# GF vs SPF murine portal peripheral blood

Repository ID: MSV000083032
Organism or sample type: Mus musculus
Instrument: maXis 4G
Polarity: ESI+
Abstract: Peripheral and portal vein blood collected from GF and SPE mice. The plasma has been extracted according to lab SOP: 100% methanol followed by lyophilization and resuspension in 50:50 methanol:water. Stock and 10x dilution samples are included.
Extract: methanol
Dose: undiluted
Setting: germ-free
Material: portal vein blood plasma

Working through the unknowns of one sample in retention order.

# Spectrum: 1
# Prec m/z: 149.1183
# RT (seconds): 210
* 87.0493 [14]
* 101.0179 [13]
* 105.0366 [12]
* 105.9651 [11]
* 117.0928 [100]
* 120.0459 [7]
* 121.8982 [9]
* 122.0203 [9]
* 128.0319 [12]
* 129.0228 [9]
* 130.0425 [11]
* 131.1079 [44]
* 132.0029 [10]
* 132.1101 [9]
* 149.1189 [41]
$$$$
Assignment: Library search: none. No formula scored well. Neutral losses: H2O to 131.1079, CH4O to 117.0928.

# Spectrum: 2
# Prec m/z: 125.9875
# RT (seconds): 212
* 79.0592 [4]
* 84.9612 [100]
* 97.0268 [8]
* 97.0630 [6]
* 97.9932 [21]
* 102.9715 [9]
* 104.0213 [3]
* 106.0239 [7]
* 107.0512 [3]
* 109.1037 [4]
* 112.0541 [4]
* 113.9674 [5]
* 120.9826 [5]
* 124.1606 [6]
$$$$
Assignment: Likely inorganic or metal-containing ion. A better scan would help confirm this.

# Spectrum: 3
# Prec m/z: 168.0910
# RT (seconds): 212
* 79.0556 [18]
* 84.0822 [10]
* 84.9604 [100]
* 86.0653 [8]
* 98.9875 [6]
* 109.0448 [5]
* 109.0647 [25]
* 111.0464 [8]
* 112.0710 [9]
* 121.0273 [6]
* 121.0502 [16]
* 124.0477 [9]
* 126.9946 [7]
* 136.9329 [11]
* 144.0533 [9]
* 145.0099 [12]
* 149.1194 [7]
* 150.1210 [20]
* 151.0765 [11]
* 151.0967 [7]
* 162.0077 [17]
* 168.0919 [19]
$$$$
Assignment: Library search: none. No formula scored well.

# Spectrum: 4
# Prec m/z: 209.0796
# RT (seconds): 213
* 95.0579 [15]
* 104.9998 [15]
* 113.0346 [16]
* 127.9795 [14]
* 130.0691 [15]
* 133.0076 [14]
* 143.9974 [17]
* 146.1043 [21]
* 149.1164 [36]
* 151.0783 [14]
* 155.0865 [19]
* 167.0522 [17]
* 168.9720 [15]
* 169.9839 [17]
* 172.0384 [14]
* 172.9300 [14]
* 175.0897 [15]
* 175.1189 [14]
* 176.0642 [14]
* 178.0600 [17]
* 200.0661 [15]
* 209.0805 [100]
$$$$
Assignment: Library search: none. No formula scored well.

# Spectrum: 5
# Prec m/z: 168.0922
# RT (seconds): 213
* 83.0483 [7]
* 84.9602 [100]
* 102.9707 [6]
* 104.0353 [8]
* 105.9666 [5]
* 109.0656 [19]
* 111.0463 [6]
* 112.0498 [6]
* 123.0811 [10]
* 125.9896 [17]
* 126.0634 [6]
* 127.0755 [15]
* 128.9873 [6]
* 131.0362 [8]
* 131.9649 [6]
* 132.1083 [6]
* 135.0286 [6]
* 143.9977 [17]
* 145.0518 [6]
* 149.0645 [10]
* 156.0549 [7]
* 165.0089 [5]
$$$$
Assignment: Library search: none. No formula scored well.

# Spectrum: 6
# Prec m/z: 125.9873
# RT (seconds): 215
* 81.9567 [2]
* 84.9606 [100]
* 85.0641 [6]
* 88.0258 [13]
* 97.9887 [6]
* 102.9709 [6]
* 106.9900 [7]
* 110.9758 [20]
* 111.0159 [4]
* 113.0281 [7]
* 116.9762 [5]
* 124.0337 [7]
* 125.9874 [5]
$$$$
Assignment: Likely inorganic or metal-containing ion.

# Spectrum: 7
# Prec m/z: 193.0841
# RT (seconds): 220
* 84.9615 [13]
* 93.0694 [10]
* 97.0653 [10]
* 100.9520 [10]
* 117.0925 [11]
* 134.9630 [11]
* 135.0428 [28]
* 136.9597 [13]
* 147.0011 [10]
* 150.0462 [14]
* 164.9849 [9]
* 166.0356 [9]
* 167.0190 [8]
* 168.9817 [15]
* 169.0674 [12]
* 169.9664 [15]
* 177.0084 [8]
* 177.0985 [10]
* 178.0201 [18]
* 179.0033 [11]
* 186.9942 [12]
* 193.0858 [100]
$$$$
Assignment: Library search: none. No formula scored well. Low-mass fragments fit 97.0653 C6H9O+.

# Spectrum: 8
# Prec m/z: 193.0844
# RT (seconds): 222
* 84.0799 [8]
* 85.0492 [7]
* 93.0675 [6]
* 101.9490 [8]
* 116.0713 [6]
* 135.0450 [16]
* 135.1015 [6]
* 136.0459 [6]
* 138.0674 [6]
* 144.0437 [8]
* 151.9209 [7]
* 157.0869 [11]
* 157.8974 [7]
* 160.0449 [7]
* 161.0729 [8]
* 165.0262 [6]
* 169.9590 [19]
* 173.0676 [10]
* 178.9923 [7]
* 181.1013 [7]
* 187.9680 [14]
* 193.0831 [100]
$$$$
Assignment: Likely inorganic or metal-containing ion. A better scan would help confirm this.

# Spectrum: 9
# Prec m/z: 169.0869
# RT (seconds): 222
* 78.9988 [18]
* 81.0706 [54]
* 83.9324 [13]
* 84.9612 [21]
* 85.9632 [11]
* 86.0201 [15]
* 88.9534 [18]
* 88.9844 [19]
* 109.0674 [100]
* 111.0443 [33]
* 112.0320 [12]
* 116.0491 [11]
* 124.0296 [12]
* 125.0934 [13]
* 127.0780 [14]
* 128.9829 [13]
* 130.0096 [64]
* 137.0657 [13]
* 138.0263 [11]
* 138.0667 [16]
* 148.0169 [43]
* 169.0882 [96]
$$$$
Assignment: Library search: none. No formula scored well. Neutral losses: C2H2O to 127.0780, C2H7N to 124.0296, C2H4O2 to 109.0674. Low-mass fragments fit 138.0667 C6H8N3O+, 111.0443 C6H7O2+, 81.0706 C6H9+.

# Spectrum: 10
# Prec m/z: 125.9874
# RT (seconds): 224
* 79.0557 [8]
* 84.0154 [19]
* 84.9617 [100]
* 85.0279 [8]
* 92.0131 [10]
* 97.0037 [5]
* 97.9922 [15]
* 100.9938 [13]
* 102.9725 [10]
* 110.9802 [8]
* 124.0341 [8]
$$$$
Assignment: Likely inorganic or metal-containing ion.

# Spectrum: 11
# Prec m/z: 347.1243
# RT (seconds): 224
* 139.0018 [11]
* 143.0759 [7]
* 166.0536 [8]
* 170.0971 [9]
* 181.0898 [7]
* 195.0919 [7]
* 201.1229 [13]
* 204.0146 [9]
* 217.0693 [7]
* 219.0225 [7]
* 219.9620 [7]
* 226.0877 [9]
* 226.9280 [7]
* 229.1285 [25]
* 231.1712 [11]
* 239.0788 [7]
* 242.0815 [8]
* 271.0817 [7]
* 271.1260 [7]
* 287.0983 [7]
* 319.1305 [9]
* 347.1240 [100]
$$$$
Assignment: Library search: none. No formula scored well. Neutral losses: CO to 319.1305. Low-mass fragments fit 170.0971 C12H12N+.

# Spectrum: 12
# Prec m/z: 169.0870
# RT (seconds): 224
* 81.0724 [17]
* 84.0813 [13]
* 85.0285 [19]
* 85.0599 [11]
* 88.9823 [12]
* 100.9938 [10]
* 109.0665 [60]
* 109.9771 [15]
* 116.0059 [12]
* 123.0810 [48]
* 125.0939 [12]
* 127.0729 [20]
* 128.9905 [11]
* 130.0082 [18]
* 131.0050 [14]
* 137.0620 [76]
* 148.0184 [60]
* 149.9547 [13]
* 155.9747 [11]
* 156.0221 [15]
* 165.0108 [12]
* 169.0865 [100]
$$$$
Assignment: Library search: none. No formula scored well. Neutral losses: CH4O to 137.0620, CH2O2 to 123.0810, C2H4O2 to 109.0665. Low-mass fragments fit 123.0810 C8H11O+, 85.0285 C4H5O2+.

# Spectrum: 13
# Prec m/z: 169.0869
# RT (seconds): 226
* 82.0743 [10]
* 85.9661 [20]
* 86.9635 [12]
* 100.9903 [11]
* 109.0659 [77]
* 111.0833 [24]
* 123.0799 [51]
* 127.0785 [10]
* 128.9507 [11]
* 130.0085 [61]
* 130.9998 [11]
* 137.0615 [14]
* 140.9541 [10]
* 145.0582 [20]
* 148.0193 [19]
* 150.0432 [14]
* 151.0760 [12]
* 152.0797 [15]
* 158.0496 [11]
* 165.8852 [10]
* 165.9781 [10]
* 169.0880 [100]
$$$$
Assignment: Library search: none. No formula scored well. Neutral losses: H2O to 151.0760, CH4O to 137.0615, C2H4O2 to 109.0659. Low-mass fragments fit 151.0760 C9H11O2+.

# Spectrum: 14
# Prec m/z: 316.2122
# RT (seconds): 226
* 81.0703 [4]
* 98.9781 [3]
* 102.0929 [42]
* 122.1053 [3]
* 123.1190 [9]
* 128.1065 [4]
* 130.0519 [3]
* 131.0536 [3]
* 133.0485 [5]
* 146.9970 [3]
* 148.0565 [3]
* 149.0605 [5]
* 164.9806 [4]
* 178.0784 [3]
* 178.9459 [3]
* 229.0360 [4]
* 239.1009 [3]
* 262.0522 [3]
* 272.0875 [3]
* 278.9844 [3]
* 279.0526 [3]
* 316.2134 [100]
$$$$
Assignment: Best ion formula, uncertain: C16H30NO5+. A better scan would help confirm this.

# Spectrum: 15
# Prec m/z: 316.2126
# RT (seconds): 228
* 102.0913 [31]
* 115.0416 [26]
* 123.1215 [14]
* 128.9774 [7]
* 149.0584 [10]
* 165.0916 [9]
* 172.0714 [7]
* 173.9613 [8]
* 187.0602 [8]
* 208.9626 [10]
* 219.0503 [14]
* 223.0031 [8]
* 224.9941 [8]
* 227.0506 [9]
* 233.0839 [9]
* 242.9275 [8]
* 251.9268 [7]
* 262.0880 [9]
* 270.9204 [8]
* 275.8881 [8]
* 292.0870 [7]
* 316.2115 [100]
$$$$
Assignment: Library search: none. No formula scored well. Low-mass fragments fit 102.0913 C5H12NO+.

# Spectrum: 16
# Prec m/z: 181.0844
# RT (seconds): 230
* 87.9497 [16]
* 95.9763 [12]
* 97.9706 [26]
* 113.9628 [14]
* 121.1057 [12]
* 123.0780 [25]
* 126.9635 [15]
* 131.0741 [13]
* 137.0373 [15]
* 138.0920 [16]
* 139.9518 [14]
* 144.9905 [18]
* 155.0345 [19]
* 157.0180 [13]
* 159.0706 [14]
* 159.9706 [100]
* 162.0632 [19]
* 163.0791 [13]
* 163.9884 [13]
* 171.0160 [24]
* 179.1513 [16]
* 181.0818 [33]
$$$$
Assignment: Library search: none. No formula scored well.

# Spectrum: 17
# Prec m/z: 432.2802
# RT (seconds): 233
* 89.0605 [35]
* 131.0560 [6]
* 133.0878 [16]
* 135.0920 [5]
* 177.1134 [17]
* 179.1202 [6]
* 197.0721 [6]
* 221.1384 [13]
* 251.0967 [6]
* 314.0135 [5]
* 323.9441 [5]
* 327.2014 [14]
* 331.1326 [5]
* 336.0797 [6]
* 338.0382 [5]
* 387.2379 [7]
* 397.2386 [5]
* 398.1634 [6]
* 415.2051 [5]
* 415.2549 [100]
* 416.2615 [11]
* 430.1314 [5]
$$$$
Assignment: Best ion formula, uncertain: C18H42NO10+.
Assigned peaks: 415.2549: C18H39O10+ (NH3 lost) | 221.1384: C10H21O5+ | 177.1134: C8H17O4+ | 89.0605: C4H9O2+

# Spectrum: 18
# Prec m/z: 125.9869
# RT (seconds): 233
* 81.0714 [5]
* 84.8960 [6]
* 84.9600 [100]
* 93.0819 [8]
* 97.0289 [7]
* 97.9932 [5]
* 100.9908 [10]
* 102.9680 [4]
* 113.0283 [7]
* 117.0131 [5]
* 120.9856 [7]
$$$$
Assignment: Likely inorganic or metal-containing ion. A better scan would help confirm this.

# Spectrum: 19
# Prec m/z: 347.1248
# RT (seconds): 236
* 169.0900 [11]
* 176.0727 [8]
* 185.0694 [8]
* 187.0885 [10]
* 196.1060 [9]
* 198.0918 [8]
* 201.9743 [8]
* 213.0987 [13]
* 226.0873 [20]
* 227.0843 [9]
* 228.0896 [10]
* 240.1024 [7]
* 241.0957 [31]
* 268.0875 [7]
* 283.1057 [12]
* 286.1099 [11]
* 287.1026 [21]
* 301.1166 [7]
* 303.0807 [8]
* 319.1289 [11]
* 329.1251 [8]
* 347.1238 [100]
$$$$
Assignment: Best ion formula, uncertain: C17H19N2O6+. A better scan would help confirm this.

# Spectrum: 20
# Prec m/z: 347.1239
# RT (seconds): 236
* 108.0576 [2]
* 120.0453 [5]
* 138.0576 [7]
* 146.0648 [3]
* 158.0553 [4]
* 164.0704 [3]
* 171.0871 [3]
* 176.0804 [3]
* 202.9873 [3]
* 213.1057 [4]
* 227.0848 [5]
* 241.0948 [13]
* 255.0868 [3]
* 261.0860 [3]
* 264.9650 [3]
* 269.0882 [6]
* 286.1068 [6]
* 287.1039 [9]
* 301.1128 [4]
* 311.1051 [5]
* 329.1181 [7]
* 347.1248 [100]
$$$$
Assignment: Best ion formula, uncertain: C17H19N2O6+. A better scan would help confirm this.

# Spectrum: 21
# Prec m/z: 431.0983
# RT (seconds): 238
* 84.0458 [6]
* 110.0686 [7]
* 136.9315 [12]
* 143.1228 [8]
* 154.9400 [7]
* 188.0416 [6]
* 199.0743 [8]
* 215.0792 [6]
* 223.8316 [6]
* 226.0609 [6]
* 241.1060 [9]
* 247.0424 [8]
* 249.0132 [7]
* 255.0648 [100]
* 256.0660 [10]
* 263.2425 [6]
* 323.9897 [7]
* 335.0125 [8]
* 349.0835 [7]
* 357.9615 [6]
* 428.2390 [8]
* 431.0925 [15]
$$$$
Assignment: Best ion formula, uncertain: C21H19O10+. A better scan would help confirm this.

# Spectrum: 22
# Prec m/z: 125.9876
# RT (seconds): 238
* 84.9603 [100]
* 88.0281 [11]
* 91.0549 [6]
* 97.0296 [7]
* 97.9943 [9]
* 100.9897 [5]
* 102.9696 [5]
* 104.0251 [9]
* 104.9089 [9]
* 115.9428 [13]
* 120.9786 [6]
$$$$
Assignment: Likely inorganic or metal-containing ion. A better scan would help confirm this.
